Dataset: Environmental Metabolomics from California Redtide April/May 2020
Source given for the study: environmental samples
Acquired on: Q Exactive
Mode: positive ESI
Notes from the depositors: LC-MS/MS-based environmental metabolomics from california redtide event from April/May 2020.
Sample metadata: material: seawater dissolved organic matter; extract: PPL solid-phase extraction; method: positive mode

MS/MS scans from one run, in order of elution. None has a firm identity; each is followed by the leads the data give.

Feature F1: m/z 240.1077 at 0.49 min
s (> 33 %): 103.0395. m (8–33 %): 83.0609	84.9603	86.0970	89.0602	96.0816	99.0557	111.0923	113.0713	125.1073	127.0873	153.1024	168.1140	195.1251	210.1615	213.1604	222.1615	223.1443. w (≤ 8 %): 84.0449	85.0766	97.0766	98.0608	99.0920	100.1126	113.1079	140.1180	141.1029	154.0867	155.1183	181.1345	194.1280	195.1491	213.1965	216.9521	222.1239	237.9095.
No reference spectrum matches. Tentative formulas, best first: C8H18NO7+ 0.19. Low-mass fragments fit 154.0867 C8H12NO2+, 113.0713 C5H9N2O+, 103.0395 C4H7O3+, 100.1126 C6H14N+, 99.0920 C5H11N2+, 99.0557 C4H7N2O+, 98.0608 C5H8NO+, 96.0816 C6H10N+, 89.0602 C4H9O2+, 86.0970 C5H12N+, 85.0766 C4H9N2+, 84.0449 C4H6NO+, 83.0609 C4H7N2+.

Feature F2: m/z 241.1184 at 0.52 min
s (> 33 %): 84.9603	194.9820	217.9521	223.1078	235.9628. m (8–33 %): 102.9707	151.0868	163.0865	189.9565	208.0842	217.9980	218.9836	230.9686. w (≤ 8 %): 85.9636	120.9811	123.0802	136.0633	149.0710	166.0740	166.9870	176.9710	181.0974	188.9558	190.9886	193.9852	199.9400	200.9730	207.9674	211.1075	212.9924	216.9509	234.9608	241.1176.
Composition C11H17N2O4+; not identified further. A better scan would help confirm this. Much of the strong signal is not assigned to this ion.

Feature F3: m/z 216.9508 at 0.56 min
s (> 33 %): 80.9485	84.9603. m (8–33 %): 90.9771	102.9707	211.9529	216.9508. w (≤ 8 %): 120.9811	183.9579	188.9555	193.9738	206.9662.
Reads as inorganic or metal-containing ion.

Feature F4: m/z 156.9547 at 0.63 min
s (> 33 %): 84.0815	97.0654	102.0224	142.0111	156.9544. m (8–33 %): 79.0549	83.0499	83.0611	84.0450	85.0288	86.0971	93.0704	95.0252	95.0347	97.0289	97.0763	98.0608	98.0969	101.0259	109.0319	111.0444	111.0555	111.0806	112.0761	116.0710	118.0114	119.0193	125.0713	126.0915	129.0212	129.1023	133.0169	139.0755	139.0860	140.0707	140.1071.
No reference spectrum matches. No formula scored well.

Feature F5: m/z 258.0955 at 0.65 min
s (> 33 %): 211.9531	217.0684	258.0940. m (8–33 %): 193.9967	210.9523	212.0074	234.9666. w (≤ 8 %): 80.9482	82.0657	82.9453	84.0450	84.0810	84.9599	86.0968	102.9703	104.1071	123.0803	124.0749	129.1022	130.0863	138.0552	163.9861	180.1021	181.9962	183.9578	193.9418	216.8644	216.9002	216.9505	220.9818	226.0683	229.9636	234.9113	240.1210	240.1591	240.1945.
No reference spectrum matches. No formula scored well. Low-mass fragments fit 104.1071 C5H14NO+, 86.0968 C5H12N+, 84.0810 C5H10N+, 84.0450 C4H6NO+. Commonly read as 86.0968 (leucine or isoleucine immonium), though other structures fit.

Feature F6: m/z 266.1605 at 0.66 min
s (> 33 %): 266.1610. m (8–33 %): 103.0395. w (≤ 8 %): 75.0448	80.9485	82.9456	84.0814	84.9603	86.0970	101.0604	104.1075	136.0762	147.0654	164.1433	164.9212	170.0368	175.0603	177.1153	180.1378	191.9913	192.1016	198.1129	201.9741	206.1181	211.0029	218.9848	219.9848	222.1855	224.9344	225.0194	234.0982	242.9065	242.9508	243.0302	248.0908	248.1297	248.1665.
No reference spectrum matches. No formula scored well. Neutral losses: C6H10O5 to 104.1075. Low-mass fragments fit 104.1075 C5H14NO+, 103.0395 C4H7O3+, 101.0604 C5H9O2+, 86.0970 C5H12N+, 84.0814 C5H10N+, 75.0448 C3H7O2+. Commonly read as 104.1075 (choline), though other structures fit.

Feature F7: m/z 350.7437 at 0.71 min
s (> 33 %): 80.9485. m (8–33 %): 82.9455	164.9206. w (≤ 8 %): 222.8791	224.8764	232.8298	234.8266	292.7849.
Reads as inorganic or metal-containing ion.

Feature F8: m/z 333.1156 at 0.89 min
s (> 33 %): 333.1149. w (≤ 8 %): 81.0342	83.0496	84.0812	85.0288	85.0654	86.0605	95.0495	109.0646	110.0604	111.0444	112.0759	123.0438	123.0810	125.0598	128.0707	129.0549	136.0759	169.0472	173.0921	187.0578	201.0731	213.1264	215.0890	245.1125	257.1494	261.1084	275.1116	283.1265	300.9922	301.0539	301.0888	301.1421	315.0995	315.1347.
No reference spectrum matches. No formula scored well. Neutral losses: C5H8O4 to 201.0731, C6H10O4 to 187.0578. Low-mass fragments fit 173.0921 C7H13N2O3+, 136.0759 C8H10NO+, 129.0549 C6H9O3+, 128.0707 C6H10NO2+, 125.0598 C7H9O2+, 112.0759 C6H10NO+, 111.0444 C6H7O2+, 110.0604 C6H8NO+, 95.0495 C6H7O+, 86.0605 C4H8NO+, 85.0654 C5H9O+, 85.0288 C4H5O2+, 84.0812 C5H10N+, 83.0496 C5H7O+, 81.0342 C5H5O+.

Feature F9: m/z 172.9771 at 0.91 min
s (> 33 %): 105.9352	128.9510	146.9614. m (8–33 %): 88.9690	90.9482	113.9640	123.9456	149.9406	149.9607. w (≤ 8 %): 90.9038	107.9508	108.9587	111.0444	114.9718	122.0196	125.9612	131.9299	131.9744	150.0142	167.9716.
Reads as inorganic or metal-containing ion.

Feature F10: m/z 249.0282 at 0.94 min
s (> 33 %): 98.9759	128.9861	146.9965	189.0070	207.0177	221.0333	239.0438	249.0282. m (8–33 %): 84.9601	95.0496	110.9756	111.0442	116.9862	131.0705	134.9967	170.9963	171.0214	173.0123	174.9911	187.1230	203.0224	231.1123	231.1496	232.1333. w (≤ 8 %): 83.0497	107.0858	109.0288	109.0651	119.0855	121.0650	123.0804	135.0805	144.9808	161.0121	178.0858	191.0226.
Reads as calcium adduct ion (CaC7H13O7+).

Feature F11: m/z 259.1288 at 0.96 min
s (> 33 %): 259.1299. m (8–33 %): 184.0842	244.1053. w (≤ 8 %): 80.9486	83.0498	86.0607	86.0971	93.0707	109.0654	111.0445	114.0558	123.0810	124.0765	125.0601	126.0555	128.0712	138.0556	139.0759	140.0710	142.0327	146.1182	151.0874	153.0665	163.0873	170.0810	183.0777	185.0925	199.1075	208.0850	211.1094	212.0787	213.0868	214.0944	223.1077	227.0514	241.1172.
Ion C11H19N2O5+, likely [M+H]+ of C11H18N2O5; structure open.

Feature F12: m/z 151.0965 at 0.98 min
s (> 33 %): 89.0602 [C4H9O2+ (loss of C2H6O2)]	128.0194. m (8–33 %): 100.0248	105.0037. w (≤ 8 %): 81.0705	82.0144	86.9933	87.0446	95.0496	95.0860	105.0702	107.0708	109.0652	109.1013	110.0090	118.0352	123.0808	133.0859	146.0298	151.0966 [precursor].
[M+H]+ of C6H14O4, probably Triethylene glycol, OCCOCCOCCO. Class: Organooxygen compounds.
Ranked candidates for C6H14O4 [M+H]+: Triethylene glycol, OCCOCCOCCO 0.80; none of these 0.20

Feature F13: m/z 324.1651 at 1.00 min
s (> 33 %): 130.0865 [C6H12NO2+]	146.0813 [C6H12NO3+]	292.1389. m (8–33 %): 84.0451 [C4H6NO+]	85.0291 [C4H5O2+]	87.0447 [C4H7O2+]	98.0605 [C5H8NO+]	116.0710 [C5H10NO2+]	128.0709 [C6H10NO2+]	260.1125	274.1287 [C12H20NO6+ (loss of CH6O2)]	307.1294. w (≤ 8 %): 82.0658 [C5H8N+]	84.0815 [C5H10N+]	88.0762 [C4H10NO+]	94.0657 [C6H8N+]	95.0497 [C6H7O+]	95.0606	96.0687	100.0761 [C5H10NO+]	110.0604 [C6H8NO+]	111.0444 [C6H7O2+]	112.0761 [C6H10NO+]	118.0868 [C5H12NO2+]	122.0603 [C7H8NO+]	127.0395 [C6H7O3+]	138.0550 [C7H8NO2+]	139.0393 [C7H7O3+]	160.0970 [C7H14NO3+]	164.0711 [C9H10NO2+]	172.0971 [C8H14NO3+]	178.0869 [C10H12NO2+]	190.1076 [C8H16NO4+]	193.0445	224.0927 [C11H14NO4+]	256.1177.
Ion C13H26NO8+, likely [M+H]+ of C13H25NO8; structure open.

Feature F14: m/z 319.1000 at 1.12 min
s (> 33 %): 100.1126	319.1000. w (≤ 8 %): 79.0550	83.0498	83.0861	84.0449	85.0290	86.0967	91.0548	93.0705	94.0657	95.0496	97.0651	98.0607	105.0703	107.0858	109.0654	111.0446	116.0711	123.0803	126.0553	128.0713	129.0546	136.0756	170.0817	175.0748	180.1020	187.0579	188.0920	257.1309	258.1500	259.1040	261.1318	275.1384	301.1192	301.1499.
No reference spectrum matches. No formula scored well. Neutral losses: C5H8O4 to 187.0579. Low-mass fragments fit 170.0817 C8H12NO3+, 111.0446 C6H7O2+, 100.1126 C6H14N+, 85.0290 C4H5O2+, 83.0861 C6H11+, 83.0498 C5H7O+.

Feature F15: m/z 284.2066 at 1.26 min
s (> 33 %): 89.0603 [C4H9O2+]	127.0392 [C6H7O3+]	133.0860	239.1490 [C10H23O6+ (loss of C2H7N)]. w (≤ 8 %): 87.0447	90.0635	97.0290	100.1127	103.0394 [C4H7O3+]	111.0446	139.0394	151.0969 [C6H15O4+]	157.0492	177.1126	185.0450	186.1127	195.1229 [C8H19O5+ (loss of C4H11NO)]	199.0604	217.0722	224.1641	226.1442	235.0821	266.1032	266.1760.
Ion C12H30NO6+, likely [M+NH4]+ of C12H26O6; structure open.

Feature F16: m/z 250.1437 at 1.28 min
s (> 33 %): 250.1444 [precursor]. w (≤ 8 %): 83.0497 [C5H7O+]	84.0447 [C4H6NO+]	90.0553 [C3H8NO2+]	95.0498 [C6H7O+]	96.0450 [C5H6NO+]	97.0291 [C5H5O2+]	98.0606 [C5H8NO+]	100.1129 [C6H14N+]	111.0444 [C6H7O2+]	113.0602 [C6H9O2+]	120.0811 [C8H10N+]	126.0551 [C6H8NO2+]	128.0703 [C6H10NO2+]	138.0547 [C7H8NO2+]	140.0706 [C7H10NO2+]	141.0543 [C7H9O3+]	158.0812 [C7H12NO3+ (loss of C7H8)]	168.0658 [C8H10NO3+ (loss of C6H10)]	172.0974 [C8H14NO3+ (loss of C6H6)]	176.1073 [C11H14NO+ (loss of C3H6O2)]	182.0815 [C9H12NO3+ (loss of C5H8)]	190.0854	190.1225 [C12H16NO+ (loss of C2H4O2)]	200.0922	204.1019 [C12H14NO2+ (loss of C2H6O)]	204.1388 [C13H18NO+ (loss of CH2O2)]	205.0985	206.1177 [C12H16NO2+ (loss of C2H4O)]	208.9554	214.1230 [C14H16NO+ (loss of 2 H2O)]	218.1019	226.9226	232.0970	232.1161	232.1332 [C14H18NO2+ (loss of H2O)].
Composition C14H20NO3+; not identified further.
